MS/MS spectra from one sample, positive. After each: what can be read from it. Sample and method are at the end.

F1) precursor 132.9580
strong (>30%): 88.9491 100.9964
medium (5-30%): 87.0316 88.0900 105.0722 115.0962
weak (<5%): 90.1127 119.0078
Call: Reads as inorganic or metal-containing ion. This scan alone may not settle the call. Estimated probability 0.71. Retention 576 s.

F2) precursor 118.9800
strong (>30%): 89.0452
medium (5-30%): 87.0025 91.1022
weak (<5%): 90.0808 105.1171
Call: Reads as inorganic or metal-containing ion. This scan alone may not settle the call. Estimated probability 0.78. Retention 576 s.

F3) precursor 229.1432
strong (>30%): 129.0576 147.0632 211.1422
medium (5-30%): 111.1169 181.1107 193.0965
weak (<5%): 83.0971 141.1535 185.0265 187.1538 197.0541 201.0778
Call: Ion formula probably C12H21O4+. This scan alone may not settle the call. Much of the strong signal is not assigned to this ion. Retention 576 s.

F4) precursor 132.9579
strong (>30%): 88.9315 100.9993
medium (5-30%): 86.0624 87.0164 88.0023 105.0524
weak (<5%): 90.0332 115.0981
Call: Reads as inorganic or metal-containing ion. This scan alone may not settle the call. Estimated probability 0.77. Retention 577 s.

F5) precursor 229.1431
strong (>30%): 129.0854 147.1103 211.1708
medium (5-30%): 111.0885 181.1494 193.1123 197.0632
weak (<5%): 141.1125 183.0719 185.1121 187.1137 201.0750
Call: Ion formula probably C12H21O4+. This scan alone may not settle the call. Much of the strong signal is not assigned to this ion. Retention 577 s.

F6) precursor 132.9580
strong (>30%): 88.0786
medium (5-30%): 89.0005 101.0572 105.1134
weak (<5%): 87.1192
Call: Reads as inorganic or metal-containing ion. This scan alone may not settle the call. Estimated probability 0.71. Retention 579 s.

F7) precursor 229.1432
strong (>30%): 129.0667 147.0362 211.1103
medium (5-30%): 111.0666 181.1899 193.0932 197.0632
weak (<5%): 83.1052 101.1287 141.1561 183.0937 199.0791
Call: Ion formula probably C12H21O4+. This scan alone may not settle the call. Much of the strong signal is not assigned to this ion. Retention 579 s.

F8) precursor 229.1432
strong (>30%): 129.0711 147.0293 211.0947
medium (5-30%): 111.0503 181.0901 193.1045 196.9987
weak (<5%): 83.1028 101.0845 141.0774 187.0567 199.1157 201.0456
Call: Ion formula C12H21O4+; adduct and structure open. This scan alone may not settle the call. Much of the strong signal is not assigned to this ion. Retention 580 s.

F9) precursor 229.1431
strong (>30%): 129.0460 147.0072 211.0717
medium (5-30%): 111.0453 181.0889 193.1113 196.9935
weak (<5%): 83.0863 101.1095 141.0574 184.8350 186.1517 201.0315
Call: Ion formula probably C12H21O4+. This scan alone may not settle the call. Much of the strong signal is not assigned to this ion. Retention 581 s.

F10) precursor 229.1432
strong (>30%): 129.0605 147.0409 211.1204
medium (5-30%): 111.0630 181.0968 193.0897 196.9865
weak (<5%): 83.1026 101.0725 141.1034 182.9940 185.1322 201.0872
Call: Ion formula probably C12H21O4+. This scan alone may not settle the call. Much of the strong signal is not assigned to this ion. Retention 582 s.

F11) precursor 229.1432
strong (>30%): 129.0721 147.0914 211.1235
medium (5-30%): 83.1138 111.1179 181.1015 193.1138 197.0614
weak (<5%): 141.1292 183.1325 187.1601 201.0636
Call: Ion formula probably C12H21O4+. This scan alone may not settle the call. Much of the strong signal is not assigned to this ion. Retention 583 s.

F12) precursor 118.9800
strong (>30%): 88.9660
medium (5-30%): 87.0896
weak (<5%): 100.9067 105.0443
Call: Reads as inorganic or metal-containing ion. This scan alone may not settle the call. Estimated probability 0.78. Retention 584 s.

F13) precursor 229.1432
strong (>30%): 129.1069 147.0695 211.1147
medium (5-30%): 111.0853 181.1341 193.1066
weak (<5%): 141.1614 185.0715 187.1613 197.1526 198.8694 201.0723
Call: Ion formula probably C12H21O4+. This scan alone may not settle the call. Much of the strong signal is not assigned to this ion. Retention 584 s.

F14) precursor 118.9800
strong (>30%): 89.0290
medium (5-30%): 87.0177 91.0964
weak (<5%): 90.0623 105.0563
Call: Reads as inorganic or metal-containing ion. This scan alone may not settle the call. Estimated probability 0.78. Retention 585 s.

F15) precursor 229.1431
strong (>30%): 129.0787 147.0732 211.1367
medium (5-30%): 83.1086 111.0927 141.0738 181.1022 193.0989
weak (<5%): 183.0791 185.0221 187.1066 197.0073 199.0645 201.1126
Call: Ion formula probably C12H21O4+. This scan alone may not settle the call. Much of the strong signal is not assigned to this ion. Retention 585 s.

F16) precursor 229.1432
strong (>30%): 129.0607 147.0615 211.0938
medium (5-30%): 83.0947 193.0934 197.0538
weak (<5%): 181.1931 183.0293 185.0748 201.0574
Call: Ion formula C12H21O4+; adduct and structure open. This scan alone may not settle the call. Much of the strong signal is not assigned to this ion. Retention 586 s.

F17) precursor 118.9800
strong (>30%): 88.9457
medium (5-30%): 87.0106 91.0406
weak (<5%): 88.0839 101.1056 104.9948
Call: Reads as inorganic or metal-containing ion. This scan alone may not settle the call. Estimated probability 0.78. Retention 587 s.

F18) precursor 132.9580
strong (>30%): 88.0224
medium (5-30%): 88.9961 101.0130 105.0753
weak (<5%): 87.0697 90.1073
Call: Reads as inorganic or metal-containing ion. This scan alone may not settle the call. Estimated probability 0.72. Retention 587 s.

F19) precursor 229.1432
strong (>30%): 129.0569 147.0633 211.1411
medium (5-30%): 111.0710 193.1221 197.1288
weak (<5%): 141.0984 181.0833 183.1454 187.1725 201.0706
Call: Mass differences fit 2 H2O to 193.1221. Ion formula probably C12H21O4+. This scan alone may not settle the call. Much of the strong signal is not assigned to this ion. Retention 587 s.

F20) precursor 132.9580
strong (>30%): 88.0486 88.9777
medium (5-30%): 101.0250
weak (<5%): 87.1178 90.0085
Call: Reads as inorganic or metal-containing ion. This scan alone may not settle the call. Estimated probability 0.61. Retention 588 s.

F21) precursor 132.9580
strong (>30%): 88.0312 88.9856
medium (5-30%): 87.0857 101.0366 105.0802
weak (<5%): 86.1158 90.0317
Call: Reads as inorganic or metal-containing ion. This scan alone may not settle the call. Estimated probability 0.58. Retention 589 s.

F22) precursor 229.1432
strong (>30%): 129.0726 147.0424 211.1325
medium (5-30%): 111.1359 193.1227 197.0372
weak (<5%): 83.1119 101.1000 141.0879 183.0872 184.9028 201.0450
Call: Mass differences fit H2O to 211.1325. Ion formula probably C12H21O4+. Estimated probability 0.55. Retention 589 s.

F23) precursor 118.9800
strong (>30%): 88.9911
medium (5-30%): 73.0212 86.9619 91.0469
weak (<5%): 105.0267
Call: Reads as inorganic or metal-containing ion. This scan alone may not settle the call. Estimated probability 0.78. Retention 590 s.

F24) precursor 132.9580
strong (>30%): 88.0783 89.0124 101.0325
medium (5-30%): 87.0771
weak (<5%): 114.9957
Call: Reads as inorganic or metal-containing ion. This scan alone may not settle the call. Estimated probability 0.67. Retention 590 s.

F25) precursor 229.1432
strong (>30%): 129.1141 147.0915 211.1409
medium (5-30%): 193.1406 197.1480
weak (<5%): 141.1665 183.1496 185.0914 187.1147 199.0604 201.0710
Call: Ion formula probably C12H21O4+. This scan alone may not settle the call. Much of the strong signal is not assigned to this ion. Retention 590 s.

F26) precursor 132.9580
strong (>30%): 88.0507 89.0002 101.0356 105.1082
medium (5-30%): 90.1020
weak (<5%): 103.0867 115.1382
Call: Reads as inorganic or metal-containing ion. This scan alone may not settle the call. Estimated probability 0.56. Retention 591 s.

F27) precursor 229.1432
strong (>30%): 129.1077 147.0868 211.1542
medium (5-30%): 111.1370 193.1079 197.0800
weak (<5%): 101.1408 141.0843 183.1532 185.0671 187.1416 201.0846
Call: Ion formula probably C12H21O4+. This scan alone may not settle the call. Much of the strong signal is not assigned to this ion. Retention 592 s.

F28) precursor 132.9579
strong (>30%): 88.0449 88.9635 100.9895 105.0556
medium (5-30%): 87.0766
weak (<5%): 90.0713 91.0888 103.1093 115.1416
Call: Reads as inorganic or metal-containing ion. This scan alone may not settle the call. Estimated probability 0.69. Retention 592 s.

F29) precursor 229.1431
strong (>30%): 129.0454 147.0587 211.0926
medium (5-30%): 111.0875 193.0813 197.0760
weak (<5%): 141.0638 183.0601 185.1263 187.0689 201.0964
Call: Ion formula C12H21O4+; adduct and structure open. This scan alone may not settle the call. Much of the strong signal is not assigned to this ion. Retention 593 s.

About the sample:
Organism: Homo sapiens
MS platform: LTQ Orbitrap Velos (Thermo Scientific)
This injection: material: maternal plasma
Project: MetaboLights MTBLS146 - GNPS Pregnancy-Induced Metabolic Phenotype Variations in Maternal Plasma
